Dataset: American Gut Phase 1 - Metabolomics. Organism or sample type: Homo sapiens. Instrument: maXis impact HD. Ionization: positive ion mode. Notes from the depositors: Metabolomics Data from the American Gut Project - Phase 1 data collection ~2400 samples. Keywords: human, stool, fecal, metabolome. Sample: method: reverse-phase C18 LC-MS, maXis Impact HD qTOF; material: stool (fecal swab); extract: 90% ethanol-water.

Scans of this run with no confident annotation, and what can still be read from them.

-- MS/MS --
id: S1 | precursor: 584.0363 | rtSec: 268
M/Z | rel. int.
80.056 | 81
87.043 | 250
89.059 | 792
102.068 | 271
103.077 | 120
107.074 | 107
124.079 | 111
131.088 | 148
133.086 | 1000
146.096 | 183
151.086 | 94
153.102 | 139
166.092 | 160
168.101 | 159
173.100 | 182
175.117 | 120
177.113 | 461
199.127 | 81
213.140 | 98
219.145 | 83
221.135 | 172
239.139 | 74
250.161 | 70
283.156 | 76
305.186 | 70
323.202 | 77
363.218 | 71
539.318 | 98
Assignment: Low-mass fragments fit 146.096 C10H12N+.

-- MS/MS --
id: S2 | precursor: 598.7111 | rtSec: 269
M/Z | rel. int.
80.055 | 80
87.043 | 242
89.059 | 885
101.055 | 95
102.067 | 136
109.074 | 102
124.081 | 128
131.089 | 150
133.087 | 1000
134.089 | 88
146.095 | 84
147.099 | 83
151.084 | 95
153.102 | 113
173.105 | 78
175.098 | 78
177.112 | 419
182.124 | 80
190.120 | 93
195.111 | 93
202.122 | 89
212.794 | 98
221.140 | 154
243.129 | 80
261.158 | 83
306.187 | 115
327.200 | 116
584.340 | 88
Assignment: Low-mass fragments fit 153.102 C8H13N2O+, 89.059 C4H9O2+.

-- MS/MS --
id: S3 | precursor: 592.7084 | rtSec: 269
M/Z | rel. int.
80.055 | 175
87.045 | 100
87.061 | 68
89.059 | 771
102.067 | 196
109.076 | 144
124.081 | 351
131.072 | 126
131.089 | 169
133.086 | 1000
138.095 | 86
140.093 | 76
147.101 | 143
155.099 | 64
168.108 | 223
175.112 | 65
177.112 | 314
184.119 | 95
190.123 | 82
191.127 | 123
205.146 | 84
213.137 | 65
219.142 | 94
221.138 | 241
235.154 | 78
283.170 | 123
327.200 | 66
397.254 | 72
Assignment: Low-mass fragments fit 140.093 C5H10N5+, 109.076 C6H9N2+, 89.059 C4H9O2+, 87.045 C4H7O2+.

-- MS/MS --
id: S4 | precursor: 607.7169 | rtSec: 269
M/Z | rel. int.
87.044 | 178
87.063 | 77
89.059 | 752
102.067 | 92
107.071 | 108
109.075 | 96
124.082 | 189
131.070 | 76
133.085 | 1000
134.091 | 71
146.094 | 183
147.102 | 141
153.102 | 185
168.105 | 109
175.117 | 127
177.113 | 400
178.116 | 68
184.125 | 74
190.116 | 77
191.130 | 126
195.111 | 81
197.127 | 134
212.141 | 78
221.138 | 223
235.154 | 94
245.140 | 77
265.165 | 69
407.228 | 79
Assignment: Low-mass fragments fit 153.102 C8H13N2O+, 147.102 C7H15O3+, 107.071 C4H11O3+, 87.044 C4H7O2+.

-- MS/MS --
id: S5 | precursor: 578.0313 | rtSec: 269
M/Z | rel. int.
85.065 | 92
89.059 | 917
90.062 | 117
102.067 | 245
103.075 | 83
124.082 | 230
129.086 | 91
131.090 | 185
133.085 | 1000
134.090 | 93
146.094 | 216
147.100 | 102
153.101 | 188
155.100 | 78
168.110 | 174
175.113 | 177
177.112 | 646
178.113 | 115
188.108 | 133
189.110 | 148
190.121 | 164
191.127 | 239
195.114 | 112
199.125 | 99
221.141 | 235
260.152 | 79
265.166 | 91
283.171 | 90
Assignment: Low-mass fragments fit 103.075 C5H11O2+, 89.059 C4H9O2+, 85.065 C5H9O+.

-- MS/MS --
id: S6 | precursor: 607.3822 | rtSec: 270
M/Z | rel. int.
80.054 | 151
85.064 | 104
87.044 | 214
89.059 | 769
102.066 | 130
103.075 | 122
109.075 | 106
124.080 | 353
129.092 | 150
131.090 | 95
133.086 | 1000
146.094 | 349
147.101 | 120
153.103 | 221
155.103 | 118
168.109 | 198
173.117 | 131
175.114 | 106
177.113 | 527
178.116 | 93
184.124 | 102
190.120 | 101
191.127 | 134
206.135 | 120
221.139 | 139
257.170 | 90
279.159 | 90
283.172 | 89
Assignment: Low-mass fragments fit 153.103 C8H13N2O+, 102.066 C3H8N3O+, 89.059 C4H9O2+, 87.044 C4H7O2+.

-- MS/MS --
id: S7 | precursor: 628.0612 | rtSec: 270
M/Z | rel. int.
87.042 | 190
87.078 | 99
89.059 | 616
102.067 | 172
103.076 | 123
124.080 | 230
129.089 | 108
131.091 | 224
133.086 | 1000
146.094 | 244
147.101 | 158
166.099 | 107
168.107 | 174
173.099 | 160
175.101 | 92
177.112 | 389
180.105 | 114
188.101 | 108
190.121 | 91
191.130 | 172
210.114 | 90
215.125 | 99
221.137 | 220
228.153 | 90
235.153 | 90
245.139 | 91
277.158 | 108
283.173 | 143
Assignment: Low-mass fragments fit 103.076 C5H11O2+, 89.059 C4H9O2+.

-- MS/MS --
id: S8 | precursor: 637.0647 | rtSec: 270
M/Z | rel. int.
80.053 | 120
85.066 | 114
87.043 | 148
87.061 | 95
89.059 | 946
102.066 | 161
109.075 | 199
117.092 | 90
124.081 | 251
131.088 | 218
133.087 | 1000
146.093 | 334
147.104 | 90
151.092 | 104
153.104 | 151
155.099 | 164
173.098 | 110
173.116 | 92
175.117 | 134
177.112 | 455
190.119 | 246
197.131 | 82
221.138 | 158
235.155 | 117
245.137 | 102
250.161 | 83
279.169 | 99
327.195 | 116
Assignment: Low-mass fragments fit 117.092 C6H13O2+, 102.066 C3H8N3O+, 89.059 C4H9O2+.

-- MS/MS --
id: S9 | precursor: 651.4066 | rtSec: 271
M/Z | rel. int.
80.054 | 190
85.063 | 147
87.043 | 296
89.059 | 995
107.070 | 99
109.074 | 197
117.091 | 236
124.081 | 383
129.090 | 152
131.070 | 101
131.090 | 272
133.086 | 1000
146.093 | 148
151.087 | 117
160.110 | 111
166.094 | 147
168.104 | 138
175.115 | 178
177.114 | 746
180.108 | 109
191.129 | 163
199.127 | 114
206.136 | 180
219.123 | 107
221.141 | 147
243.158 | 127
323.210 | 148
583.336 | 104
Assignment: Low-mass fragments fit 151.087 C8H11N2O+, 146.093 C5H12N3O2+, 131.070 C6H11O3+, 117.091 C6H13O2+, 107.070 C4H11O3+, 89.059 C4H9O2+.

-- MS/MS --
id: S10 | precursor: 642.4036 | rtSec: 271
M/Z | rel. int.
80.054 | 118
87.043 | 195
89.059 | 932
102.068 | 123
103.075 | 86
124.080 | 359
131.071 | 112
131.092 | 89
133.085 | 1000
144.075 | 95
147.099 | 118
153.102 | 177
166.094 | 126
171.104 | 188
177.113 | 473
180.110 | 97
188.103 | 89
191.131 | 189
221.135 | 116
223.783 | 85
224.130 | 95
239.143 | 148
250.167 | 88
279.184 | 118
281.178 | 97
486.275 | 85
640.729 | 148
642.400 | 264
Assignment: Low-mass fragments fit 131.071 C6H11O3+, 89.059 C4H9O2+.

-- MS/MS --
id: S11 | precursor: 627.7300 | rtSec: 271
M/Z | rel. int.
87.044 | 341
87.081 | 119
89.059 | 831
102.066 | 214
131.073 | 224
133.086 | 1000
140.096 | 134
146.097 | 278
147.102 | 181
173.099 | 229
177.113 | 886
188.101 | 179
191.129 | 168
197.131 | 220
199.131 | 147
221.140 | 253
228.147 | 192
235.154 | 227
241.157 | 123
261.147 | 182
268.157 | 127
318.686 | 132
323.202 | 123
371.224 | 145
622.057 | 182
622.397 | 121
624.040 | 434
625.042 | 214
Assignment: Low-mass fragments fit 147.102 C7H15O3+, 146.097 C10H12N+, 102.066 C3H8N3O+, 89.059 C4H9O2+, 87.081 C5H11O+, 87.044 C4H7O2+.

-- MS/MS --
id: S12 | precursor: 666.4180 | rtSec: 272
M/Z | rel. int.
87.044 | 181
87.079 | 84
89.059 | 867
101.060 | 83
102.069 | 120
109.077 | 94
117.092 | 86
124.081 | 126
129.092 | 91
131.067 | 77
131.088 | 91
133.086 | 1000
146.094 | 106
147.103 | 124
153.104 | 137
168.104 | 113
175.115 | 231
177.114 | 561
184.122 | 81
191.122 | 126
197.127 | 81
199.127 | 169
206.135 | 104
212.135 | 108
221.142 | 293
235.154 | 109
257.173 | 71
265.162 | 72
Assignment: Low-mass fragments fit 109.077 C6H9N2+, 101.060 C5H9O2+, 89.059 C4H9O2+, 87.044 C4H7O2+.

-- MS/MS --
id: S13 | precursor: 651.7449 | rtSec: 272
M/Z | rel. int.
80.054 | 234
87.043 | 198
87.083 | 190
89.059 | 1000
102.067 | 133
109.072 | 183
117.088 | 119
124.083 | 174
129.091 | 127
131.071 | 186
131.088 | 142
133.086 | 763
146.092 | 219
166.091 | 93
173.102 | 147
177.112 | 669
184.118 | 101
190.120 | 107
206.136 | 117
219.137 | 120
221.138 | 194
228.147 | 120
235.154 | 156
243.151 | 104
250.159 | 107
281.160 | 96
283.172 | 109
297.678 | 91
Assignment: Low-mass fragments fit 146.092 C5H12N3O2+, 131.071 C6H11O3+, 129.091 C7H13O2+.

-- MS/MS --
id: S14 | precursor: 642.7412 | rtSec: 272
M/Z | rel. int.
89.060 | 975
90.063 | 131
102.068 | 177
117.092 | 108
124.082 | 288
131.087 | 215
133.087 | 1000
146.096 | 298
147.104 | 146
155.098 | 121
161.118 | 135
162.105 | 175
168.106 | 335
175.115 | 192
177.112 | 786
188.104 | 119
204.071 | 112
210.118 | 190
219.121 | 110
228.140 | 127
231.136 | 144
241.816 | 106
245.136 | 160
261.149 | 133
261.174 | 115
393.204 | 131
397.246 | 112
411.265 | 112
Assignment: Low-mass fragments fit 161.118 C8H17O3+, 146.096 C10H12N+, 89.060 C4H9O2+.

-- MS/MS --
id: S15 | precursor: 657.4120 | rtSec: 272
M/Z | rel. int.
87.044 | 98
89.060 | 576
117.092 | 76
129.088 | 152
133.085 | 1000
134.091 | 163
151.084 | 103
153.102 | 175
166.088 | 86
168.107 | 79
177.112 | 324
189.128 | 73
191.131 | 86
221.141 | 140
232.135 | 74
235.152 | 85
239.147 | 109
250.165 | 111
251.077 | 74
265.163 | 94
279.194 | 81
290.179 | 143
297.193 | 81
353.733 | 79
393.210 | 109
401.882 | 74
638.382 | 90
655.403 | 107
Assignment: Low-mass fragments fit 153.102 C8H13N2O+, 89.060 C4H9O2+, 87.044 C4H7O2+.

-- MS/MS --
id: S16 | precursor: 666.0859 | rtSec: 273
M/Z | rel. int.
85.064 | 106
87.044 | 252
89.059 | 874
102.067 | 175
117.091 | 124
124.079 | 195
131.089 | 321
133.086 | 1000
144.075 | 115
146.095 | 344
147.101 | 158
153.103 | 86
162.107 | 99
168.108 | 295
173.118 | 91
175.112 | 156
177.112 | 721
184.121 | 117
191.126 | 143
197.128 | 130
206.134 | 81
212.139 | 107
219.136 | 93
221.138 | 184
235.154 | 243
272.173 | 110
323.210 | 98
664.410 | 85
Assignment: Low-mass fragments fit 153.103 C8H13N2O+, 117.091 C6H13O2+, 87.044 C4H7O2+.

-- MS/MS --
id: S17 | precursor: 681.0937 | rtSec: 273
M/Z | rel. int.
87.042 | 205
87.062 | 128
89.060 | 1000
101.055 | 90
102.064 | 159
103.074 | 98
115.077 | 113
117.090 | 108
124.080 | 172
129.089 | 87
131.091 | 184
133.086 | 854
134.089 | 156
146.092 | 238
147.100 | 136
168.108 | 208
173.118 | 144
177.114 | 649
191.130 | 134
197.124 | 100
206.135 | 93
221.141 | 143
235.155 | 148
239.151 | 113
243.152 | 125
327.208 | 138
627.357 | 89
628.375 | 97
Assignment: Low-mass fragments fit 173.118 C9H17O3+, 146.092 C5H12N3O2+, 89.060 C4H9O2+.

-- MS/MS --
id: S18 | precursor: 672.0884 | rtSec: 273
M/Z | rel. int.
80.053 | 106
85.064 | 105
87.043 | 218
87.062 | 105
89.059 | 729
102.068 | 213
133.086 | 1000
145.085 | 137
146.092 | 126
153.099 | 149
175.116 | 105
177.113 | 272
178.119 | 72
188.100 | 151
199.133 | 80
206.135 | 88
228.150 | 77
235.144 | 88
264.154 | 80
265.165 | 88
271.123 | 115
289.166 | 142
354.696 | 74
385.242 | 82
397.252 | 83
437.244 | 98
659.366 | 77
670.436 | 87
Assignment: Low-mass fragments fit 146.092 C5H12N3O2+, 89.059 C4H9O2+.

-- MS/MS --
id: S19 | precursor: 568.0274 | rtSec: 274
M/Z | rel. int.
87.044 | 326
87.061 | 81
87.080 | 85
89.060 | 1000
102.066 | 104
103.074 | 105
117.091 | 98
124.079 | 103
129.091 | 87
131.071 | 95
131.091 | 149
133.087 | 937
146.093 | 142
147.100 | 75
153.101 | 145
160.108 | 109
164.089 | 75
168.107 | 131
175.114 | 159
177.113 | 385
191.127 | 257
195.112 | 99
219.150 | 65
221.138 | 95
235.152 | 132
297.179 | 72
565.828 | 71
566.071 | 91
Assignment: Low-mass fragments fit 160.108 C6H14N3O2+, 131.071 C6H11O3+, 129.091 C7H13O2+, 102.066 C3H8N3O+, 89.060 C4H9O2+, 87.044 C4H7O2+.
